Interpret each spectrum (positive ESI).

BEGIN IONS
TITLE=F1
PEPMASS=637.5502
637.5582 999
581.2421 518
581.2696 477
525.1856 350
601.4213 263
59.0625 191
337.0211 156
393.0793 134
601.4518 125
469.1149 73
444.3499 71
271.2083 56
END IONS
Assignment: Best ion formula, uncertain: C38H73N2O5+. This ion alone may not settle the call. RT = 212 s

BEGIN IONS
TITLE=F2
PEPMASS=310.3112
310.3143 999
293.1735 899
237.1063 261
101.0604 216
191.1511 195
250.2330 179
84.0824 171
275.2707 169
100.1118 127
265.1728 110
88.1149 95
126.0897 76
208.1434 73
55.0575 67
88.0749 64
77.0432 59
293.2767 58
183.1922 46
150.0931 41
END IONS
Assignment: Small ions: 101.0604 C5H9O2+, 100.1118 C6H14N+. No confident formula. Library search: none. RT = 213 s

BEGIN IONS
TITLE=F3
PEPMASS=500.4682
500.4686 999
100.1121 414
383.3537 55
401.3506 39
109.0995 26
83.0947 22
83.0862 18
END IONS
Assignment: Candidate ion formulas, none certain: C30H62NO4+ (75% of fragment height). Under C30H62NO4+: assigned ions: 383.3537 C24H47O3+, 100.1121 C6H14N+, 83.0862 C6H11+. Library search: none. RT = 214 s

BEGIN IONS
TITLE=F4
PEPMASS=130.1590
130.1589 999 C8H20N+ precursor
88.1126 290 C5H14N+ (loss of C3H6)
88.0787 136
END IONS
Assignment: The ion is C8H20N+. Likely class: Organonitrogen compounds. This scan alone may not settle the call. RT = 215 s

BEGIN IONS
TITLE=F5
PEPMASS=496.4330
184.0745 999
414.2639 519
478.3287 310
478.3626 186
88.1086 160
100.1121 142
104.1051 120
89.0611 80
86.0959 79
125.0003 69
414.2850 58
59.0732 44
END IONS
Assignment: Small ions: 100.1121 C6H14N+, 86.0959 C5H12N+. No confident formula. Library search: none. RT = 217 s

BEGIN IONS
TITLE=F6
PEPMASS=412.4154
100.1126 999
395.3908 408 C26H51O2+ (loss of NH3)
356.2321 135
83.0869 68
165.1640 58 C12H21+
325.2879 52
END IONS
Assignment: Best ion formula, uncertain: C26H54NO2+. This ion alone may not settle the call. RT = 223 s

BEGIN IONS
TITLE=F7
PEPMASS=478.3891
88.1130 999 C5H14N+
478.3888 732 C29H52NO4+ precursor
88.0772 465
371.1042 63
END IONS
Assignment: The ion is C29H52NO4+. This scan alone may not settle the call. RT = 224 s

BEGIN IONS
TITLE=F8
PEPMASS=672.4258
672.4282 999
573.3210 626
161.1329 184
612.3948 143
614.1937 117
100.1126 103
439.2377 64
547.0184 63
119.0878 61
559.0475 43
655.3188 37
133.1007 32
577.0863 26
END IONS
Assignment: Small ions: 161.1329 C12H17+, 133.1007 C10H13+, 100.1126 C6H14N+. No confident formula. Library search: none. RT = 225 s

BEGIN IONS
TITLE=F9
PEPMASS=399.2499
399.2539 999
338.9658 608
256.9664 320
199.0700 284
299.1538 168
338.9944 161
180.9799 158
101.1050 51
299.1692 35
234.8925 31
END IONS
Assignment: Best ion formula, uncertain: C18H40O7P+. Some main peaks are unassigned, so the spectrum may be mixed. RT = 226 s

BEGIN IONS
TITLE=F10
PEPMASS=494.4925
322.3481 999 C22H44N+ (loss of C10H20O2)
476.3531 544
340.3556 263
420.3208 143
494.4924 97 C32H64NO2+ precursor
155.0054 76
100.1113 61
434.2808 55
END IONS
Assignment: Best ion formula, uncertain: C32H64NO2+. This scan alone may not settle the call. RT = 226 s

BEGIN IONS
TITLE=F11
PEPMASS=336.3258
336.3277 999 C22H42NO+ precursor
319.3008 324 C22H39O+ (loss of NH3)
149.1382 92
109.1024 78 C8H13+
97.1007 74 C7H13+
319.1545 67
301.2925 65
121.1035 62
100.1090 56
133.0731 43
95.0815 18
END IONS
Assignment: The ion is C22H42NO+. This scan alone may not settle the call. RT = 229 s

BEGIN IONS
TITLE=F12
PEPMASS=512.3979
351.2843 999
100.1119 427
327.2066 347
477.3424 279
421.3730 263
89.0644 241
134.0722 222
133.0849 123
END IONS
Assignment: Best ion formula, uncertain: C29H54NO6+. This scan alone may not settle the call. RT = 230 s

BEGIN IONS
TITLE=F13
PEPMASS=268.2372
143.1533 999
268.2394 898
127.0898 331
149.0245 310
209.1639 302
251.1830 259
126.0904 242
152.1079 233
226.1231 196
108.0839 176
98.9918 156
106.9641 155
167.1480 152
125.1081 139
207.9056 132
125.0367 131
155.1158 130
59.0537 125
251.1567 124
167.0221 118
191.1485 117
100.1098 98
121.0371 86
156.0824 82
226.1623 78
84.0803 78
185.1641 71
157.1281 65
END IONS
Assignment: Neutral losses: C3H9N to 209.1639. Small ions: 125.1081 C7H13N2+, 84.0803 C5H10N+. No confident formula. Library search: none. RT = 234 s

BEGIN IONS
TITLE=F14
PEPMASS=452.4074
417.3742 999 C28H49O2+ (loss of H2O + NH3)
435.3924 496
452.4122 337 C28H54NO3+ precursor
435.3677 80
133.0844 63
185.1235 52
100.1154 52
417.3294 45
59.0640 44
END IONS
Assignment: Best ion formula, uncertain: C28H54NO3+. This ion alone may not settle the call. RT = 237 s

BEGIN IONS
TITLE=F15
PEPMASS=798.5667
391.2852 999 C24H39O4+
780.5532 973 C44H79NO8P+ (loss of H2O)
798.5667 813 C44H81NO9P+ precursor
184.0730 224 C5H15NO4P+
149.0235 219 C8H5O3+
279.1571 68
167.0335 61 C8H7O4+
261.1496 46 C16H21O3+
END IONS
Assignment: Likely formula C44H80NO9P ([M+H]+, ion C44H81NO9P+). Likely class: Glycerophospholipids. RT = 238 s

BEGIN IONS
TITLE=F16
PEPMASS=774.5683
756.5524 999 C42H79NO8P+ (loss of H2O)
774.5606 154 C42H81NO9P+ precursor
184.0732 151 C5H15NO4P+
END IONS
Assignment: Tentatively the lipid PC 34:2;O (C42H80NO9P, [M+H]+). This scan alone may not settle the call. RT = 241 s

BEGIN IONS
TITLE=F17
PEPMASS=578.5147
479.3746 999
561.4882 998 C36H65O4+ (loss of NH3)
543.4799 271 C36H63O3+ (loss of H2O + NH3)
419.3523 242 C27H47O3+ (loss of C9H21NO)
461.3685 114
100.1128 92
460.3073 62
525.4709 60
391.3258 60
293.2116 53 C18H29O3+
404.2442 47
405.3735 46 C27H49O2+ (loss of C9H19NO2)
280.2338 45
153.0547 41 C8H9O3+
END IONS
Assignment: Likely formula C36H64O4 ([M+NH4]+, ion C36H68NO4+). This scan alone may not settle the call. RT = 248 s.
Candidates for C36H64O4 [M+NH4]+, with the chance of each: 0.27 CCCCCCC1C=CC(CCCCCCCC(=O)O)C(C=CCCCCCCCC(=O)O)C1CCCCCC; 0.11 CCCCCC=CCC1C(CCCCCC)C=CC(CCCCCCCC(=O)O)C1CCCCCCCC(=O)O; 0.07 CCCCCC1C=CC(CCCCCCCCC(=O)O)C(C=CCCCCCCCCC(=O)O)C1CCCCC; 0.55 other

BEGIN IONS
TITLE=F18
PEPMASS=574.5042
437.4374 999 C29H57O2+ (loss of C4H11NO4)
557.4642 719
465.4298 658 C30H57O3+ (loss of C3H11NO3)
539.4563 271
574.5092 258 C33H68NO6+ precursor
521.4380 205
419.4515 147
419.4257 144
419.4038 110
289.2938 91
353.3455 67
100.1129 54
END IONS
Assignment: Likely formula C33H64O6 ([M+NH4]+, ion C33H68NO6+). Likely class: Fatty Acyls. RT = 250 s

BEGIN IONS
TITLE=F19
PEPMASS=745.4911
219.1746 999 C15H23O+
745.4886 933 C44H65N4O6+ precursor
728.4656 135 C44H62N3O6+ (loss of NH3)
163.1111 43
END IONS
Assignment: Tentatively CC(C)(C)c1cc(Cn2c(=O)n(Cc3cc(C(C)(C)C)c(O)c(C(C)(C)C)c3)c(=O)n(Cc3cc(C(C)(C)C)c(O)c(C(C)(C)C)c3)c2=O)ccc1O (C44H61N3O6, [M+NH4]+). Likely class: Benzene and substituted derivatives. RT = 250 s.
Candidates for C44H61N3O6 [M+NH4]+, with the chance of each: 0.67 CC(C)(C)c1cc(Cn2c(=O)n(Cc3cc(C(C)(C)C)c(O)c(C(C)(C)C)c3)c(=O)n(Cc3cc(C(C)(C)C)c(O)c(C(C)(C)C)c3)c2=O)ccc1O; 0.33 other

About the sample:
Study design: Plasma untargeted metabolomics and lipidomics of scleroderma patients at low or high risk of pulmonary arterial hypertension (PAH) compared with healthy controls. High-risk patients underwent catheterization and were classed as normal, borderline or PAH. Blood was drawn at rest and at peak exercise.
Run type: pooled QC
Method: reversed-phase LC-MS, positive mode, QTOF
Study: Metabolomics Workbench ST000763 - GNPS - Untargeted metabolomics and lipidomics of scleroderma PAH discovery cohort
